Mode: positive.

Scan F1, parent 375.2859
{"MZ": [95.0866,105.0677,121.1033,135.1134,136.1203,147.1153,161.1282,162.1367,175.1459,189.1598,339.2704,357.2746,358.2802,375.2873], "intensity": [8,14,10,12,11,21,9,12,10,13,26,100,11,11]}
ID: Formula candidates: C19H39N2O5+ (score 0.66, explains 46%). The first would be C19H38N2O5 as [M+H]+. Assuming C19H39N2O5+: main product ions: 357.2746 C19H37N2O4+, 189.1598 C9H21N2O2+, 161.1282 C7H17N2O2+, 135.1134 C5H15N2O2+, 95.0866 C7H11+. Neutral losses: H2O to 357.2746. Observed at 6.2 min.

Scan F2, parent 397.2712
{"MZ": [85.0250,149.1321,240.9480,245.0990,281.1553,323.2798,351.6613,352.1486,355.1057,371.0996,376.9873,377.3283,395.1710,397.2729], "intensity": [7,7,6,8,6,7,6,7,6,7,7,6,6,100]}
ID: Ion formula C24H38NaO3+; adduct and structure open. This ion alone may not settle the call. Observed at 6.2 min.

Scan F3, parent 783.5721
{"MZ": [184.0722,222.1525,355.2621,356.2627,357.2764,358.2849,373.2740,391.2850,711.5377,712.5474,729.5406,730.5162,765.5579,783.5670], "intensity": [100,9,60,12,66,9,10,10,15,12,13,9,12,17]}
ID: Neutral losses: H2O to 765.5579, 3 H2O to 729.5406. Observed at 6.8 min.

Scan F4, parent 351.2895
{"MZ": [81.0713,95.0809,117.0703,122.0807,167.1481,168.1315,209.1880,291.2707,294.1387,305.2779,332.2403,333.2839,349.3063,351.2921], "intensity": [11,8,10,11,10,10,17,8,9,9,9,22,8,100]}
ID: Tentative composition C22H39O3+. Observed at 7.7 min.

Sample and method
Sample origin: Homo sapiens
Acquired on: impact
Material: feces
Extract: ethanol-water (9:1)
Method: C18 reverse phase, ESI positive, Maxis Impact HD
Time: day 6
Clinical group: healthy
Dataset: Malawi Legume Study
